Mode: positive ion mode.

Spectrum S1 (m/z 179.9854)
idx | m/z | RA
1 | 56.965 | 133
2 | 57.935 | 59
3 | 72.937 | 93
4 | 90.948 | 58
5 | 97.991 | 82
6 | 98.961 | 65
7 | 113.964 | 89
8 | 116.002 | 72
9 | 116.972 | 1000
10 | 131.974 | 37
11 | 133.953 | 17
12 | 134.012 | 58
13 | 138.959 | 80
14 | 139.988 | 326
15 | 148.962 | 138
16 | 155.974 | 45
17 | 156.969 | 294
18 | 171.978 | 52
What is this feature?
Probably not a sample metabolite as such: iron adduct ion, FeC5H6N3O+. Confidence 0.97. RT = 7.4 min

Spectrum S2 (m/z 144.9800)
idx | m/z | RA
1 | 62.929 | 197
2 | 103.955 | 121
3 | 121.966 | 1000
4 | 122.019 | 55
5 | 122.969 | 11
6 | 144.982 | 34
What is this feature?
Likely inorganic or metal-containing ion. A better scan would help confirm this. Confidence 0.78. RT = 7.1 min

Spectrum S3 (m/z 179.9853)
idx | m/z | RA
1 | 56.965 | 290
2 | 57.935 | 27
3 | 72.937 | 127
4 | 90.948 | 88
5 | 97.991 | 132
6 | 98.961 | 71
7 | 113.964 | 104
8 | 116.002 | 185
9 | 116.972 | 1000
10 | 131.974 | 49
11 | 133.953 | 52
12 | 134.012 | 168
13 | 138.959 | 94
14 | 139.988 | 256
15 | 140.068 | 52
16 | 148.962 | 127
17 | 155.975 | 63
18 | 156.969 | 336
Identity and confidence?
Likely inorganic or metal-containing ion. Confidence 0.80. RT = 7.1 min

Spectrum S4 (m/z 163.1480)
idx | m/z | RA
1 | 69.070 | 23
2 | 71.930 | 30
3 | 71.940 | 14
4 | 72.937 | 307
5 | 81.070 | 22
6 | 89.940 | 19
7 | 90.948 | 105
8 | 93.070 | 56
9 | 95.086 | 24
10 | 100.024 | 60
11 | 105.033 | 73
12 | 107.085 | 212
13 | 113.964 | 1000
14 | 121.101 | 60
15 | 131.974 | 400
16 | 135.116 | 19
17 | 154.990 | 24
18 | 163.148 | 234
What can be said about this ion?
Ion formula C12H19+; adduct and structure open. A better scan would help confirm this. Much of the strong signal is not assigned to this ion. RT = 7.5 min

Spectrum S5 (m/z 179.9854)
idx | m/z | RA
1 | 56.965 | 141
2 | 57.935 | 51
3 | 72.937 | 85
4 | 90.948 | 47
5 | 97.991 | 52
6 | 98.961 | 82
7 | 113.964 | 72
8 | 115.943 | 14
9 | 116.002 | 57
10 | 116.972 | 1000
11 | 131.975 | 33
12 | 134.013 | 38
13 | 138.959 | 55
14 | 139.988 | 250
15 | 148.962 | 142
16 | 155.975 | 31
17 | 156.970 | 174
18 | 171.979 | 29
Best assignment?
Probably not a sample metabolite as such: iron adduct ion, FeC5H6N3O+. Confidence 0.97. RT = 7.6 min

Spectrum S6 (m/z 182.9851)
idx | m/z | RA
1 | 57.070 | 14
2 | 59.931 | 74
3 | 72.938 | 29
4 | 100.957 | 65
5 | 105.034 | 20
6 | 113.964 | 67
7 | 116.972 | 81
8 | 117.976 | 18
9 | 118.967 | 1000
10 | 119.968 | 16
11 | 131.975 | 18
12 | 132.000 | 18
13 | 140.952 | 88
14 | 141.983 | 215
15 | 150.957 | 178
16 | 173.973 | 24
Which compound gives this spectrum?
Likely inorganic or metal-containing ion. Confidence 0.80. RT = 7.0 min

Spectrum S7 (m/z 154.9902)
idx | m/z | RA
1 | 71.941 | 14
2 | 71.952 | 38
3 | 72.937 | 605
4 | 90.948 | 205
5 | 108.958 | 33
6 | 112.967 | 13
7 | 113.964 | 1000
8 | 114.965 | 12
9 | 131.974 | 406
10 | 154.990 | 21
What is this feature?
Likely inorganic or metal-containing ion. Confidence 0.80. RT = 7.1 min

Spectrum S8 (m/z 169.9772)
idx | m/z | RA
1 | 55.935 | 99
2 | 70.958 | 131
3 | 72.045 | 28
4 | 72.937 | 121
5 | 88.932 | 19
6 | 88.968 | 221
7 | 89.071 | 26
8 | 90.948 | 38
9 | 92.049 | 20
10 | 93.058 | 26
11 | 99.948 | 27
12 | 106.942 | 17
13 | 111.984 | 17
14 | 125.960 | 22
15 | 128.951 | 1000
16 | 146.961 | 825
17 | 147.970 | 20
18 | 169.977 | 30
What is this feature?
Likely inorganic or metal-containing ion. Confidence 0.80. RT = 6.9 min

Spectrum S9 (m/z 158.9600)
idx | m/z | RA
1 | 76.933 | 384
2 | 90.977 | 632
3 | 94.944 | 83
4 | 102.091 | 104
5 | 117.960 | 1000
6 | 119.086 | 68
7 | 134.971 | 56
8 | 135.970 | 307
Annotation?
Likely inorganic or metal-containing ion. Confidence 0.80. RT = 7.0 min

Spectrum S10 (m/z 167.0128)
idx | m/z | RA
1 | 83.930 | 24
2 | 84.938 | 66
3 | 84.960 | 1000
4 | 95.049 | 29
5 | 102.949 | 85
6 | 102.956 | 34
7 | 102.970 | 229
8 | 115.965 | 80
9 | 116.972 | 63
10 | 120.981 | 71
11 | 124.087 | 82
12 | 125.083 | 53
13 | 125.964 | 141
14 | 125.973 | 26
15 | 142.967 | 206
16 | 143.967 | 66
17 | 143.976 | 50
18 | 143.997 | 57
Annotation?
Likely inorganic or metal-containing ion. Confidence 0.80. RT = 7.5 min

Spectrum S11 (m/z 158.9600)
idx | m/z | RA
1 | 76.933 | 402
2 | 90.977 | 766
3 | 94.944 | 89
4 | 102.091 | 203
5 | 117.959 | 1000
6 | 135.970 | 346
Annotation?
Likely inorganic or metal-containing ion. Confidence 0.80. RT = 7.4 min

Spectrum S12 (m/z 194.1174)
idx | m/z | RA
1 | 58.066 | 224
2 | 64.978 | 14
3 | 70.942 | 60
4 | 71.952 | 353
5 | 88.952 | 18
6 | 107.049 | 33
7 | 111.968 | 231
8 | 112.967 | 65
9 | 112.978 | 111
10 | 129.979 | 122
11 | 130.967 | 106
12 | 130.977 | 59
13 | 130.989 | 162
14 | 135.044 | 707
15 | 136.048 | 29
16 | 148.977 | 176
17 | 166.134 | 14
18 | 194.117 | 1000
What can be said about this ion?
Ion C11H16NO2+, likely [M]+ of C11H16NO2; structure open. RT = 6.9 min

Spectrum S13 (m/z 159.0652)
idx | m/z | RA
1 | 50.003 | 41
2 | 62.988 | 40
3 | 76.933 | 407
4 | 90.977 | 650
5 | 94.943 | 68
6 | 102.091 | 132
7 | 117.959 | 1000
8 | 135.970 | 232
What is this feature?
Likely inorganic or metal-containing ion. Confidence 0.80. RT = 7.0 min

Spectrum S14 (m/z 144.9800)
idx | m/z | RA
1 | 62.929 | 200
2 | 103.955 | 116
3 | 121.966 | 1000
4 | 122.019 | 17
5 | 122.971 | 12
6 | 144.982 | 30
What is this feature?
Likely inorganic or metal-containing ion. A better scan would help confirm this. Confidence 0.78. RT = 7.5 min

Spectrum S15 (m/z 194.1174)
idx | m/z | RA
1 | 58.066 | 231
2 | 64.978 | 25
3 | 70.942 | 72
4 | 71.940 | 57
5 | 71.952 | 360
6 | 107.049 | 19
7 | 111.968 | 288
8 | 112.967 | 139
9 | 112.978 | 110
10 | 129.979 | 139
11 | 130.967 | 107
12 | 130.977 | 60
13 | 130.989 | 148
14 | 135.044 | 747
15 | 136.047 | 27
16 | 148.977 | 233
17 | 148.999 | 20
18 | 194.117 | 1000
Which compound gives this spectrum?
Ion C11H16NO2+, likely [M]+ of C11H16NO2; structure open. RT = 7.1 min

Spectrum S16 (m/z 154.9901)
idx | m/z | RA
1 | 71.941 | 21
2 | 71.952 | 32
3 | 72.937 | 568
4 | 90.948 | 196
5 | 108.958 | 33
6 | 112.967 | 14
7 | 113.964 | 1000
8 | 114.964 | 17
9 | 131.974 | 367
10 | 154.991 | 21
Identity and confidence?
Likely inorganic or metal-containing ion. Confidence 0.80. RT = 7.2 min

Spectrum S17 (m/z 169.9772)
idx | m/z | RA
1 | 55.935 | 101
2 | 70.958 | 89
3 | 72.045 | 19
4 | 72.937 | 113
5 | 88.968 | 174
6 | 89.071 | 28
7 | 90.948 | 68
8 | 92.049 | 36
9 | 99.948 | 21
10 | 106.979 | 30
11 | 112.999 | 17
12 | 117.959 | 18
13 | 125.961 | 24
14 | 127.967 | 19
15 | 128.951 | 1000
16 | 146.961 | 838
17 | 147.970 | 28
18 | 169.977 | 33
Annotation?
Likely inorganic or metal-containing ion. Confidence 0.80. RT = 7.1 min

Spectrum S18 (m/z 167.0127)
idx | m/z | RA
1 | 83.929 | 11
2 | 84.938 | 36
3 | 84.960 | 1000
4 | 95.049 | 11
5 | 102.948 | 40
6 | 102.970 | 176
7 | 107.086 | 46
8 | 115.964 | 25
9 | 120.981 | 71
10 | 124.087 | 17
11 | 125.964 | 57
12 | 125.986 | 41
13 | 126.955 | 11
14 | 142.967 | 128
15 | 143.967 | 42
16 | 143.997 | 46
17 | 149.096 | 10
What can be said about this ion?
Likely inorganic or metal-containing ion. Confidence 0.80. RT = 6.8 min

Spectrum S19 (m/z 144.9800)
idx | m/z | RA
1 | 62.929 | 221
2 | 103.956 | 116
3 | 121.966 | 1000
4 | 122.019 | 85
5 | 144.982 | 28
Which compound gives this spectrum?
Likely inorganic or metal-containing ion. A better scan would help confirm this. Confidence 0.78. RT = 6.9 min

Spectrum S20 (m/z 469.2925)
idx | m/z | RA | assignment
1 | 56.957 | 48 | 
2 | 82.968 | 60 | 
3 | 83.086 | 84 | C6H11+
4 | 98.984 | 525 | H4O4P+
5 | 111.117 | 68 | C8H15+
6 | 155.010 | 1000 | C3H8O5P+
7 | 382.233 | 73 | 
What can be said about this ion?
Tentative composition C22H46O8P+. Confidence 0.66. RT = 7.0 min

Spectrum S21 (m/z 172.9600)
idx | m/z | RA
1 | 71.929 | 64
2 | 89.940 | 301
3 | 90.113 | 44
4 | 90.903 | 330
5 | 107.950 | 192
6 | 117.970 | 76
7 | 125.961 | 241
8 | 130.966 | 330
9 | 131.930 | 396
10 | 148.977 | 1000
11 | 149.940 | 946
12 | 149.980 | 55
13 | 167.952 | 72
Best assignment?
Likely inorganic or metal-containing ion. Confidence 0.80. RT = 7.2 min

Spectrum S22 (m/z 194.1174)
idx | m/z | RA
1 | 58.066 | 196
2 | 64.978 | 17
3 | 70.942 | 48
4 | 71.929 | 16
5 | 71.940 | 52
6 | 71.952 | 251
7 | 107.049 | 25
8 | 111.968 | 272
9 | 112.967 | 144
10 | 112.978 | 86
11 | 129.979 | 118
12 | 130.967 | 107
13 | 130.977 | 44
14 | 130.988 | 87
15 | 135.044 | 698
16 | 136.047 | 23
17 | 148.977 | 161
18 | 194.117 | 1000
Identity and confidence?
Ion C11H16NO2+, likely [M]+ of C11H16NO2; structure open. RT = 7.3 min

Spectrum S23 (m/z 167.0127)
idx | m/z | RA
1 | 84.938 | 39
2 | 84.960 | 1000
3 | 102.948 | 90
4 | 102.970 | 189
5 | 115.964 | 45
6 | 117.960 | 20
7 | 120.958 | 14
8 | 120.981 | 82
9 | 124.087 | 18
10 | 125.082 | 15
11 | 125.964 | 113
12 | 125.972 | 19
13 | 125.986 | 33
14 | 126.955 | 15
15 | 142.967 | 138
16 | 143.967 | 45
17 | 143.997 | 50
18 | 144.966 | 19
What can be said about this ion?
Likely inorganic or metal-containing ion. Confidence 0.80. RT = 7.2 min

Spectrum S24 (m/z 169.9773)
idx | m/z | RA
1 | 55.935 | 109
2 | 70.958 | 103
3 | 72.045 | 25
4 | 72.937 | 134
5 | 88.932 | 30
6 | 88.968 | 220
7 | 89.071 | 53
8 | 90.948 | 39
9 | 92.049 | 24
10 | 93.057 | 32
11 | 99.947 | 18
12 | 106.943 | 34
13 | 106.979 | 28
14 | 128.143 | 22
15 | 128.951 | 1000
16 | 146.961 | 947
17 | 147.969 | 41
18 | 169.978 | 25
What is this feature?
Likely inorganic or metal-containing ion. Confidence 0.80. RT = 7.5 min

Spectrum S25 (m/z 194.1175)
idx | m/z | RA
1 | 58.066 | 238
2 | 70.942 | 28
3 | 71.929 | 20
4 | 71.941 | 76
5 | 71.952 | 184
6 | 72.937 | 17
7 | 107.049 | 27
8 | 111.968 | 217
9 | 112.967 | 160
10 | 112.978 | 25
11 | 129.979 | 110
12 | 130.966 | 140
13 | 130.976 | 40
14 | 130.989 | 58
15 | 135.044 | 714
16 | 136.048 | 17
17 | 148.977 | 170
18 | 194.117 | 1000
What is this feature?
Ion C11H16NO2+, likely [M]+ of C11H16NO2; structure open. RT = 7.6 min

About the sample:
Organism: Rattus
Mass spectrometer: Q Exactive
Preparation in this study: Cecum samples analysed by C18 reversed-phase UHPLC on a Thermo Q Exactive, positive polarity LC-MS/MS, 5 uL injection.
Material: cecum
Method: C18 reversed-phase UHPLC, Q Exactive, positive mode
Dataset: SEED - Rat Cecum
Tags: SEED, CMI, rat, cecum
